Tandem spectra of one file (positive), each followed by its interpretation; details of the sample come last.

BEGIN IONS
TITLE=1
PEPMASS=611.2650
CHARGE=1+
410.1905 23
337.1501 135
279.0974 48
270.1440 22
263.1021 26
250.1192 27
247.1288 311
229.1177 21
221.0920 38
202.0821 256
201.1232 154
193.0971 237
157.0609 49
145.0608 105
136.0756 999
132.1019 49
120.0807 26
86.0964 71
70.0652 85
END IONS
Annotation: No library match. No confident formula. Low-mass fragments fit 145.0608 C5H9N2O3+, 136.0756 C8H10NO+, 86.0964 C5H12N+, 70.0652 C4H8N+. Possible markers: 136.0756 (tyrosine immonium). Elutes at 178 s.

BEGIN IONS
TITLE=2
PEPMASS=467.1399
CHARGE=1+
439.1455 57 C19H27N4O4S2+ (CO lost)
422.1202 38
366.1469 24
342.0932 45 C14H20N3O3S2+ (C6H7NO2 lost)
314.1492 48 C17H20N3O3+ (C3H7NO2S2 lost)
292.0775 109 C10H18N3O3S2+ (C10H9NO2 lost)
279.0605 32
275.0514 97
251.0514 188
250.0437 254 C14H8N3S+
223.0912 29
221.0737 81 C11H13N2OS+
219.0795 999
217.0963 30
217.0644 112
189.1022 164 C11H13N2O+
185.0913 75 C8H13N2O3+
176.1073 27
176.0526 28
172.1116 27
159.1125 55 C7H15N2O2+
144.0807 32
122.0272 45 C3H8NO2S+
120.0807 81 C8H10N+
116.0706 51 C5H10NO2+
115.0867 53 C5H11N2O+
86.0964 144 C5H12N+
72.0809 46 C4H10N+
70.0651 551 C4H8N+
END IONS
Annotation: Likely formula C20H26N4O5S2 ([M+H]+, ion C20H27N4O5S2+). Estimated probability 0.89. Elutes at 188 s.
Possible structures for C20H26N4O5S2 [M+H]+ (probability): NC1CSSCC(C(=O)O)NC(=O)C2CCCN2C(=O)C(Cc2ccccc2)NC1=O (in silico) 0.16 | something else 0.84

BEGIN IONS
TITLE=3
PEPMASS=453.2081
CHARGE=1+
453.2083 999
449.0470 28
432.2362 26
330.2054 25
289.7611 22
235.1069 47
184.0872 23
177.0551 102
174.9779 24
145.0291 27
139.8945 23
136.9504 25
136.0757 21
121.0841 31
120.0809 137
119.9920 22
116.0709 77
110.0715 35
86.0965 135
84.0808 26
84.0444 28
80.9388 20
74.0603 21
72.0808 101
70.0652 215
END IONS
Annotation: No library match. No confident formula. Low-mass fragments fit 136.0757 C8H10NO+, 120.0809 C8H10N+, 116.0709 C5H10NO2+, 110.0715 C5H8N3+, 86.0965 C5H12N+, 84.0808 C5H10N+, 84.0444 C4H6NO+, 74.0603 C3H8NO+, 72.0808 C4H10N+, 70.0652 C4H8N+. Possible markers: 120.0809 (phenylalanine immonium), 110.0715 (histidine immonium), 86.0965 (leucine or isoleucine immonium). Elutes at 188 s.

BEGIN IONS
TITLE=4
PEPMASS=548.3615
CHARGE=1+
394.1013 27
393.0963 71
299.0540 48
288.0577 77
287.0549 216
285.0756 73
276.0580 49
275.0904 43
275.0541 71
273.0747 54
267.0650 27
263.1384 48
257.0436 46
255.0657 117
243.0648 54
232.0681 56
231.0650 138 C13H11O4+
227.0710 27
189.0545 70 C11H9O3+
179.0339 54 C9H7O4+
177.1118 94 C8H17O4+
167.0338 82 C8H7O4+
151.0388 49 C8H7O3+
149.0596 71 C9H9O2+
148.0474 76
147.0439 408 C9H7O2+
139.0389 227 C7H7O3+
133.0858 691 C6H13O3+
119.0493 125 C8H7O+
116.0706 65
108.0524 61
107.0490 480 C7H7O+
89.0596 999 C4H9O2+
87.0440 75 C4H7O2+
86.0964 127
70.0652 158
END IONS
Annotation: Tentative composition C24H54NO12+. This spectrum alone may not be enough to confirm it. Estimated probability 0.73. Elutes at 199 s.

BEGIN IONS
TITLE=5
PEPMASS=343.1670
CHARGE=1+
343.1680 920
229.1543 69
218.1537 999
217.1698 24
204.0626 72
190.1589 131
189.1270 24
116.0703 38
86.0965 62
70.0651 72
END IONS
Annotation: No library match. Ranked ion formulas (unconfirmed): C16H27N2O4S+ 0.79. Top candidate: [M+H]+ of C16H26N2O4S. Under C16H27N2O4S+: fragments: 229.1543 C11H21N2O3+, 218.1537 C14H20NO+, 190.1589 C13H20N+, 86.0965 C5H12N+, 70.0651 C4H8N+. Elutes at 201 s.

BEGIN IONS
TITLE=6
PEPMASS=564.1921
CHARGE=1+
421.1368 90 C19H25N4O3S2+ (C6H9NO3 lost)
404.1089 99 C19H22N3O3S2+ (C6H12N2O3 lost)
348.1387 86
347.0972 89
329.0950 34
316.1321 249
314.1496 56
307.0569 102
302.0623 90
279.0617 244
275.0516 244
274.0671 35
257.0409 168
255.0620 44
251.0516 49
233.0413 88
232.0328 50 C6H10N5OS2+
229.0462 91
221.0745 58 C11H13N2OS+
217.0643 58
205.0460 35
201.0688 139
199.0534 54
189.1020 67 C11H13N2O+
171.0586 221 C7H11N2OS+
167.0812 83 C8H11N2O2+
149.0204 47 C4H9N2S2+
133.0858 86
131.9940 46 C4H6NS2+
126.0371 66 C6H8NS+
120.0806 94 C8H10N+
116.0705 333 C5H10NO2+
115.0865 999 C5H11N2O+
89.0596 179
86.0965 56 C5H12N+
70.0652 629 C4H8N+
END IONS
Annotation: Tentative composition C25H34N5O6S2+. Estimated probability 0.79. Elutes at 202 s.

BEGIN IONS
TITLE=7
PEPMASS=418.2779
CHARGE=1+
418.2792 999 C21H40NO7+ precursor
323.1842 57 C18H27O5+ (C3H13NO2 lost)
257.1743 61 C14H25O4+ (C7H15NO3 lost)
239.1640 83 C14H23O3+ (C7H17NO4 lost)
239.0907 25
221.1534 57 C14H21O2+ (C7H19NO5 lost)
203.1432 31 C14H19O+
197.1533 315 C12H21O2+
179.1429 185 C12H19O+
175.1481 55 C13H19+
161.1323 189 C12H17+
155.0699 27 C8H11O3+
153.1271 75 C10H17O+
145.0494 36 C6H9O4+
144.1017 81 C7H14NO2+
137.0961 20 C9H13O+
135.1165 132 C10H15+
133.1013 49 C10H13+
121.1008 32 C9H13+
119.0854 85 C9H11+
109.1011 31 C8H13+
107.0854 29 C8H11+
105.0700 31 C8H9+
97.0649 37 C6H9O+
95.0854 82 C7H11+
93.0697 47 C7H9+
91.0542 27 C7H7+
86.0965 30 C5H12N+
85.0284 238 C4H5O2+
81.0698 64 C6H9+
81.0333 48 C5H5O+
79.0542 25 C6H7+
71.0491 35 C4H7O+
69.0699 38 C5H9+
67.0544 24 C5H7+
60.0810 245 C3H10N+
END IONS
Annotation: Likely formula C21H39NO7 ([M+H]+, ion C21H40NO7+). Estimated probability 0.90. Elutes at 203 s.

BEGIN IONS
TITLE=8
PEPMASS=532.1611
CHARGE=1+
293.0841 85 C15H17O4S+
291.0684 51 C15H15O4S+
275.0729 54 C15H15O3S+
273.0575 102 C15H13O3S+
259.0971 41 C15H15O4+
247.0779 20
245.0629 121 C14H13O2S+
241.0857 592 C15H13O3+
229.0864 40
229.0679 156 C14H13OS+
227.0522 33
223.0748 69 C15H11O2+
222.0751 29
217.0862 30
215.1069 41 C14H15O2+
215.0529 66 C13H11OS+
213.0906 150 C14H13O2+
211.0758 102 C14H11O2+
201.0729 34
199.0573 49 C13H11S+
197.0960 999 C14H13O+
195.0811 62 C14H11O+
187.0746 69 C12H11O2+
185.0963 93 C13H13O+
183.0804 115 C13H11O+
177.0546 64 C10H9O3+
169.1009 86 C13H13+
131.0488 20
122.0264 31
107.0490 58 C7H7O+
88.0392 118 C3H6NO2+
86.0966 46 C5H12N+
70.0652 44 C4H8N+
END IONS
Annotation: Tentative composition C26H30NO9S+. Estimated probability 0.66. Elutes at 208 s.

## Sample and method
Source: Ursus arctos
Instrument: Q Exactive
Study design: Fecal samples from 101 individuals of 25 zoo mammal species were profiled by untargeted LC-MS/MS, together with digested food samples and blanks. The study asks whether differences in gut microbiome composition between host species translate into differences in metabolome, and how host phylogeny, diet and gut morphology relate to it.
Extract: 50% methanol
Material: feces
Method: LC-MS/MS, Q Exactive, DDA
Project: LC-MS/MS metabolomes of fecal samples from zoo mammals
